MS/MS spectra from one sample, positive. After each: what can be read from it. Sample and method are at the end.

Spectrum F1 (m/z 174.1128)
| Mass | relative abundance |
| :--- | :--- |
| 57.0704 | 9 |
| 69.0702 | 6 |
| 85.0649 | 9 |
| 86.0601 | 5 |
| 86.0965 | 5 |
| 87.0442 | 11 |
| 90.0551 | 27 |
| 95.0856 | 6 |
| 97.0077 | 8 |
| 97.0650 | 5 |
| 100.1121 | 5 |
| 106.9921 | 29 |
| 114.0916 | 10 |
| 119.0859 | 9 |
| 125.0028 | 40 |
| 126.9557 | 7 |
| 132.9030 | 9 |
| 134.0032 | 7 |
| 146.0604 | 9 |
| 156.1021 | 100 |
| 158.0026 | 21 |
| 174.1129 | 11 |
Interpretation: Likely formula C8H15NO3 ([M+H]+, ion C8H16NO3+). Retention 1.5 min.
Peaks: 57.0704 = C4H9+ | 69.0702 = C5H9+ | 85.0649 = C5H9O+ (loss of C3H7NO2) | 86.0601 = C4H8NO+ (loss of C4H8O2) | 86.0965 = C5H12N+ (loss of C3H4O3) | 87.0442 = C4H7O2+ (loss of C4H9NO) | 90.0551 = C3H8NO2+ (loss of C5H8O) | 95.0856 = C7H11+ (loss of CH5NO3) | 97.0650 = C6H9O+ (loss of C2H7NO2) | 100.1121 = C6H14N+ (loss of C2H2O3) | 114.0916 = C6H12NO+ (loss of C2H4O2) | 156.1021 = C8H14NO2+ (loss of H2O) | 174.1129 = precursor

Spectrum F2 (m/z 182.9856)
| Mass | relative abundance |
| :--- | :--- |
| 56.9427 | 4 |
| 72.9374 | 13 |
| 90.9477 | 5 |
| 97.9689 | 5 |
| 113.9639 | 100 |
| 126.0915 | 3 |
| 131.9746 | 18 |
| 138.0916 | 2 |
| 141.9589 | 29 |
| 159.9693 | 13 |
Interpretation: Likely inorganic or metal-containing ion. Retention 1.9 min.

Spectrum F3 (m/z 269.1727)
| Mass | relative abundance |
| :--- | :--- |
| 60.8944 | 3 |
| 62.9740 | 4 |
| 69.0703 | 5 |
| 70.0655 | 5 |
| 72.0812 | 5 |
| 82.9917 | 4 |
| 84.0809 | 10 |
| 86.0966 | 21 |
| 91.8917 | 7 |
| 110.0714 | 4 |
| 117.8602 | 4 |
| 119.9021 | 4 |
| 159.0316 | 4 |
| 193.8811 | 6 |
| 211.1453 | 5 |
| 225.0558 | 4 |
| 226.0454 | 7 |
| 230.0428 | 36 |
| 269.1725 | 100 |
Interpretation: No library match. No confident formula. By mass alone: 110.0714 C5H8N3+, 86.0966 C5H12N+, 84.0809 C5H10N+, 72.0812 C4H10N+, 70.0655 C4H8N+, 69.0703 C5H9+. Retention 2.0 min.

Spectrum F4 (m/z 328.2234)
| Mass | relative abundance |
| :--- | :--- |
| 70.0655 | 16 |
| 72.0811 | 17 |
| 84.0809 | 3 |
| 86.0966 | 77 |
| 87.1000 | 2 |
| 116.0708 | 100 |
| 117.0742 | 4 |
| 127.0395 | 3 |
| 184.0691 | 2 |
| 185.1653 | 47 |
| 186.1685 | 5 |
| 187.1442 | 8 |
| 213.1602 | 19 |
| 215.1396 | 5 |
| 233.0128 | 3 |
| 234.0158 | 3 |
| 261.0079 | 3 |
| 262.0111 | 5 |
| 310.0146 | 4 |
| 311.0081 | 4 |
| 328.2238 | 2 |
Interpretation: [M+H]+ of C16H29N3O4; a weak lead is Leu-Val-Pro, CC(C)CC(N)C(=O)NC(C(=O)N1CCCC1C(=O)O)C(C)C or something close to it. Retention 2.0 min.
Ranked candidates for C16H29N3O4 [M+H]+: Ile-Val-Pro, CCC(C)C(N)C(=O)NC(C(=O)N1CCCC1C(=O)O)C(C)C, p=10% | Val-Ile-Pro, CCC(C)C(NC(=O)C(N)C(C)C)C(=O)N1CCCC1C(=O)O, p=8% | Leu-Val-Pro, CC(C)CC(N)C(=O)NC(C(=O)N1CCCC1C(=O)O)C(C)C, p=6% | Val-Leu-Pro, CC(C)CC(NC(=O)C(N)C(C)C)C(=O)N1CCCC1C(=O)O, p=4% | none of these, p=72%
Peaks: 70.0655 = C4H8N+ | 72.0811 = C4H10N+ | 86.0966 = C5H12N+ | 116.0708 = C5H10NO2+ | 185.1653 = C10H21N2O+ | 187.1442 = C9H19N2O2+ | 213.1602 = C11H21N2O2+ | 215.1396 = C10H19N2O3+ | 328.2238 = precursor

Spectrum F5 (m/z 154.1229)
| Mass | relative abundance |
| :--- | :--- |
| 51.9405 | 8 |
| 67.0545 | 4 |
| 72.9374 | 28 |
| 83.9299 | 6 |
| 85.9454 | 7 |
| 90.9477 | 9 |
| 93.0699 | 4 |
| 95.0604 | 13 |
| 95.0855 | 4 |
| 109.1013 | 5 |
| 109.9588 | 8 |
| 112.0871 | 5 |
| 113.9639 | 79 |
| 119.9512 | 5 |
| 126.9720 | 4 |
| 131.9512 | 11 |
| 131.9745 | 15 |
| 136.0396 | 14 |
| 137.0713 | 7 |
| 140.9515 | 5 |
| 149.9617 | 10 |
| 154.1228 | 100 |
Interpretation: Tentative composition C9H16NO+. Some main peaks are unassigned, so the spectrum may be mixed. Retention 1.6 min.

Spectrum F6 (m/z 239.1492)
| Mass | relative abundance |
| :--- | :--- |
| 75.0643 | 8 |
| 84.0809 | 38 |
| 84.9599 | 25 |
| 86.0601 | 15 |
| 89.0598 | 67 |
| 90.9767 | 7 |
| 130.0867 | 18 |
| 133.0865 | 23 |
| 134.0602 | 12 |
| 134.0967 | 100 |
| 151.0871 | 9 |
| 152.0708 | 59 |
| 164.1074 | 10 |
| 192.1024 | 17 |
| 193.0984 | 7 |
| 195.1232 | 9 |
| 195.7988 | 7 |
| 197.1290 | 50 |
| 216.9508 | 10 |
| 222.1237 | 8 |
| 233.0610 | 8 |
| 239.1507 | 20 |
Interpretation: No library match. No confident formula. By mass alone: 164.1074 C10H14NO+, 152.0708 C8H10NO2+, 151.0871 C8H11N2O+, 134.0967 C9H12N+, 133.0865 C6H13O3+, 130.0867 C6H12NO2+, 89.0598 C4H9O2+, 86.0601 C4H8NO+, 84.0809 C5H10N+. Retention 1.8 min.

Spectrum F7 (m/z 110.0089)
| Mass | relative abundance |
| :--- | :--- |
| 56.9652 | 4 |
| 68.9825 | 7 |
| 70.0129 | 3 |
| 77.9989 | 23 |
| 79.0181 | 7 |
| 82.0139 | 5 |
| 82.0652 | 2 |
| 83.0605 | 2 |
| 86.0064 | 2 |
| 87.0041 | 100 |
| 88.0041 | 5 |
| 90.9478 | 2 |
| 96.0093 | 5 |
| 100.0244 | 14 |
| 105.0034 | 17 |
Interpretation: Probably not a sample metabolite as such: magnesium adduct ion, MgC3H4NO2+. Retention 1.6 min.

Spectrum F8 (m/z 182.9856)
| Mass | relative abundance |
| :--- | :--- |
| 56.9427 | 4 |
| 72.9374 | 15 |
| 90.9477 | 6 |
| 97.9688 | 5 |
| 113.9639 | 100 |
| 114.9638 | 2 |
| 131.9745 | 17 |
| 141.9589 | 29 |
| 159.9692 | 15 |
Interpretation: Likely inorganic or metal-containing ion. Retention 1.8 min.

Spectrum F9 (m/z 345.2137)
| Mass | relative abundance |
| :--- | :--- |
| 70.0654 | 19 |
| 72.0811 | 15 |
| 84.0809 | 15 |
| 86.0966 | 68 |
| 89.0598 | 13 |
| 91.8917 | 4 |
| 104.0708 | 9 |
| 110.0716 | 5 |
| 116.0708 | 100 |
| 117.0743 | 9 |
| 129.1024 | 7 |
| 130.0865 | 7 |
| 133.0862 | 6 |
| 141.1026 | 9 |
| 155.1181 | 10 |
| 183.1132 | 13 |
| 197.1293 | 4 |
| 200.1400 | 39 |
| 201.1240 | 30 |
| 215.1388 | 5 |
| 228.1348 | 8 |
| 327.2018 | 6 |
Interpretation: Likely formula C15H28N4O5 ([M+H]+, ion C15H29N4O5+). Retention 2.0 min.
Peaks: 70.0654 = C4H8N+ | 72.0811 = C4H10N+ | 84.0809 = C5H10N+ | 86.0966 = C5H12N+ | 89.0598 = C4H9O2+ | 104.0708 = C4H10NO2+ | 110.0716 = C5H8N3+ | 116.0708 = C5H10NO2+ | 129.1024 = C6H13N2O+ | 130.0865 = C6H12NO2+ | 133.0862 = C6H13O3+ | 141.1026 = C7H13N2O+ | 155.1181 = C8H15N2O+ | 183.1132 = C9H15N2O2+ | 197.1293 = C10H17N2O2+ | 200.1400 = C9H18N3O2+ | 201.1240 = C9H17N2O3+ | 215.1388 = C10H19N2O3+ | 228.1348 = C10H18N3O3+

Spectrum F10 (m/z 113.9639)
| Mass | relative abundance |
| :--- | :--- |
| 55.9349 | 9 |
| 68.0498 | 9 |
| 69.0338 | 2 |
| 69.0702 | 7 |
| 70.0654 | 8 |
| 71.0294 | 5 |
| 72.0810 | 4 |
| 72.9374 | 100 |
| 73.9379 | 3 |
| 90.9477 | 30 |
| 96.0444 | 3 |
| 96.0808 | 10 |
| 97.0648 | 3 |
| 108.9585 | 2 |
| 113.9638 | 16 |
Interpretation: Probably not a sample metabolite as such: iron adduct ion, FeC2H4NO+. Retention 1.6 min.

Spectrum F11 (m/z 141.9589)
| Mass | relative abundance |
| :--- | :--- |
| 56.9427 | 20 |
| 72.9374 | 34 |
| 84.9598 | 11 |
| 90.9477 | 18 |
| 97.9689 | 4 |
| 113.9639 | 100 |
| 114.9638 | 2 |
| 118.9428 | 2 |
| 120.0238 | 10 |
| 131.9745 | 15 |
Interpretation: Likely inorganic or metal-containing ion. Retention 2.1 min.

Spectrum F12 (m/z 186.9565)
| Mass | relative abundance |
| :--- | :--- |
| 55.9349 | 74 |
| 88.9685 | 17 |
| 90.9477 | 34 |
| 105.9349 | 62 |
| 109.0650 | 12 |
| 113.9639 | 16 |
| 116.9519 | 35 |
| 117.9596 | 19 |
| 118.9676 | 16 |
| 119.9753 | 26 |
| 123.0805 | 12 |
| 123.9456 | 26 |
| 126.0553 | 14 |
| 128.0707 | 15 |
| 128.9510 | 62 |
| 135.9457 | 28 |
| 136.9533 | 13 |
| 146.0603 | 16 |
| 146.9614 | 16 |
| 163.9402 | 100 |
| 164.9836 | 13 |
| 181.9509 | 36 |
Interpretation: Likely inorganic or metal-containing ion. Retention 1.8 min.

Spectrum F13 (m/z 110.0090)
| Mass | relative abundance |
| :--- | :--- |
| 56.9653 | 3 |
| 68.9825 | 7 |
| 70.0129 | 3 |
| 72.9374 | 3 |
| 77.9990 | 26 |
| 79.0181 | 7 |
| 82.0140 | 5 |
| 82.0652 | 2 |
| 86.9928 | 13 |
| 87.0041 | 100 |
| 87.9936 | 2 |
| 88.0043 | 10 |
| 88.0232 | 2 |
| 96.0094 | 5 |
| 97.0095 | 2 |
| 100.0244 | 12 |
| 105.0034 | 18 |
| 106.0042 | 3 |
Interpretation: Probably not a sample metabolite as such: magnesium adduct ion, MgC3H4NO2+. Retention 2.0 min.

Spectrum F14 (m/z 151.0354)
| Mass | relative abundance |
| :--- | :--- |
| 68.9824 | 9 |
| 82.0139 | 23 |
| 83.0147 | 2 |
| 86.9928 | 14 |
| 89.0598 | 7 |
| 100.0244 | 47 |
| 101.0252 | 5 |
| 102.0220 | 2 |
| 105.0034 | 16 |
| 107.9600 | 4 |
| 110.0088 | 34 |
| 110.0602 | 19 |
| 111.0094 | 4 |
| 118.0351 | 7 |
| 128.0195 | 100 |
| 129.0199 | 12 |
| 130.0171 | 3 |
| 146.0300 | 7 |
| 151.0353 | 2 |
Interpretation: Probably not a sample metabolite as such: magnesium adduct ion, MgC5H7N2O2+. Retention 1.7 min.

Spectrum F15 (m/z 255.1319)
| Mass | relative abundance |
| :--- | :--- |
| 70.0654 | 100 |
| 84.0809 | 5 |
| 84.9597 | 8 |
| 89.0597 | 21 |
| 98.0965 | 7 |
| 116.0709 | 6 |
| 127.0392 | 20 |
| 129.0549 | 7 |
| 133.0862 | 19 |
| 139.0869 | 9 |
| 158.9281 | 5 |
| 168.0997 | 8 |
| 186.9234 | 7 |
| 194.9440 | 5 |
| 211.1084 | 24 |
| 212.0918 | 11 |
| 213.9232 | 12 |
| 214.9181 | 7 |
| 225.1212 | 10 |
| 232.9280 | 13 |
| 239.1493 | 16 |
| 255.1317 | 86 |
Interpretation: Likely formula C10H20N2O4 ([M+Na]+, ion C10H20N2NaO4+). Likely class: Carboxylic acids and derivatives. This scan alone may not settle the call. Retention 1.8 min.
Peaks: 70.0654 = C4H8N+ | 84.0809 = C5H10N+ | 89.0597 = C4H9O2+ | 98.0965 = C6H12N+ | 116.0709 = C5H10NO2+ | 127.0392 = C6H7O3+ | 129.0549 = C6H9O3+ | 133.0862 = C6H13O3+ | 139.0869 = C7H11N2O+ | 168.0997 = C7H15NNaO2+ (loss of C3H5NO2) | 225.1212 = C9H18N2NaO3+ (loss of CH2O) | 255.1317 = precursor

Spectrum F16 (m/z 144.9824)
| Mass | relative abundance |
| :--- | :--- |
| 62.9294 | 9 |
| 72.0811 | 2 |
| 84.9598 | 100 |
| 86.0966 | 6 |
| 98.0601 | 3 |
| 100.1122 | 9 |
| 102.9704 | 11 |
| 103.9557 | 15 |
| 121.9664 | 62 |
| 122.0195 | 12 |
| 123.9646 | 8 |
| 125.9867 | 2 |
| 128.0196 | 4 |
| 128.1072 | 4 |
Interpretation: Likely inorganic or metal-containing ion. Retention 1.9 min.

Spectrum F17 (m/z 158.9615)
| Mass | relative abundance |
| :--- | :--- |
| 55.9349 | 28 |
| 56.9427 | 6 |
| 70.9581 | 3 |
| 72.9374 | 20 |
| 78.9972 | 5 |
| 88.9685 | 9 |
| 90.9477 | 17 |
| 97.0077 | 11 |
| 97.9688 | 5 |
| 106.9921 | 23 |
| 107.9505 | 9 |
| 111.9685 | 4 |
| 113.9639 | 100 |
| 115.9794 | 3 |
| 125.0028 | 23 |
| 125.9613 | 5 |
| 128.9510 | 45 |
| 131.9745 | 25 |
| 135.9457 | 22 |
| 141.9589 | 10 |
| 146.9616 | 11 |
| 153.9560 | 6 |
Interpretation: Likely inorganic or metal-containing ion. Retention 1.8 min.

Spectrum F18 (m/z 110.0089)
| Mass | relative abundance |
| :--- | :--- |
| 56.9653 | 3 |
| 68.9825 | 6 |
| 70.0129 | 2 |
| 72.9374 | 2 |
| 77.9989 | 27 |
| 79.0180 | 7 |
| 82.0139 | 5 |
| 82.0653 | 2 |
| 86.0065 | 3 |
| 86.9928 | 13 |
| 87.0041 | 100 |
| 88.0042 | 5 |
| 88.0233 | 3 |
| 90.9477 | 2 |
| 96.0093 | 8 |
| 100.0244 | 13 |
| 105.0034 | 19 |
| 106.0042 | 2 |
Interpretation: Probably not a sample metabolite as such: magnesium adduct ion, MgC3H4NO2+. Retention 1.8 min.

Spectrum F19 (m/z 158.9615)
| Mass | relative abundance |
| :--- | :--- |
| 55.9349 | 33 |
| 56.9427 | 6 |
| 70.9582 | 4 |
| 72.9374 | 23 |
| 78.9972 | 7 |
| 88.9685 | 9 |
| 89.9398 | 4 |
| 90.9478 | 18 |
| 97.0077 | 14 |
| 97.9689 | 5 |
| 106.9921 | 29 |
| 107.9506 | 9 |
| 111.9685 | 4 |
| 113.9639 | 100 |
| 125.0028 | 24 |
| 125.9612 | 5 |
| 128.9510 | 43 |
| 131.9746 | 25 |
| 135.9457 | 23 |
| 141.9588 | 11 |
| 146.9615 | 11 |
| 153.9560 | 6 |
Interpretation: Likely inorganic or metal-containing ion. Retention 1.9 min.

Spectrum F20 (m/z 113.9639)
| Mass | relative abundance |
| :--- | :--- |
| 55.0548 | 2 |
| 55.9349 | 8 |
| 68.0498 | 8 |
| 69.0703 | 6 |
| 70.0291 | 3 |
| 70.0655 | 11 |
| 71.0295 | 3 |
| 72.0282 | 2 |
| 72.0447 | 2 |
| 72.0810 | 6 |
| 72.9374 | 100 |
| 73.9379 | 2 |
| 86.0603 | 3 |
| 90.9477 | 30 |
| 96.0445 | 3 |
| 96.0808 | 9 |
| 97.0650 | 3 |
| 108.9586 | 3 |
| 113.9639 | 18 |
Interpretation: Probably not a sample metabolite as such: iron adduct ion, FeC2H4NO+. Retention 1.8 min.

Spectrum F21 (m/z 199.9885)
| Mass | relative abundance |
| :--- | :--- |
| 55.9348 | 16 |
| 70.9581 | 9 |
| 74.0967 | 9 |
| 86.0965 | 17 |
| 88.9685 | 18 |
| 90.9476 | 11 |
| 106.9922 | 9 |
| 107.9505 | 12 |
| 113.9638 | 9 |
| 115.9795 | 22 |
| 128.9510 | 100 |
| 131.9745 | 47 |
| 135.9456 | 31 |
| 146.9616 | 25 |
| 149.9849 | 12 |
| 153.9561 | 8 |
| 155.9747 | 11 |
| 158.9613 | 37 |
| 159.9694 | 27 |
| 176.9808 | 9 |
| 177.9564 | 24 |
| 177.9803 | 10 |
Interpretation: Likely inorganic or metal-containing ion. Retention 1.7 min.

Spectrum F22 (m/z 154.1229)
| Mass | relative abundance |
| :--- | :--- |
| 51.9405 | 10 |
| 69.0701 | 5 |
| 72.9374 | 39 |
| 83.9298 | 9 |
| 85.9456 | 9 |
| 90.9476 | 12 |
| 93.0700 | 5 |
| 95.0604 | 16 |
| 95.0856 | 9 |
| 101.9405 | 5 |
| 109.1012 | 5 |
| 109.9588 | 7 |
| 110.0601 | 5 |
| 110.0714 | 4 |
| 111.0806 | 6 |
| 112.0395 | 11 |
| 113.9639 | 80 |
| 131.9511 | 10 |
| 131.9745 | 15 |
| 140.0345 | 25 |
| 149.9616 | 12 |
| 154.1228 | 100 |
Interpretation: Composition C9H16NO+; not identified further. This scan alone may not settle the call. Some main peaks are unassigned, so the spectrum may be mixed. Retention 1.8 min.

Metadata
Species: Homo sapiens
MS platform: Q Exactive
Study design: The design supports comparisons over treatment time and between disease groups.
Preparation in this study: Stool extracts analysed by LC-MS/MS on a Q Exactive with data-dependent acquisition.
Time: week 2
Material: feces
Clinical group: inflammatory bowel disease
Study: Untargeted Metabolomics Samples UCSD
Accession: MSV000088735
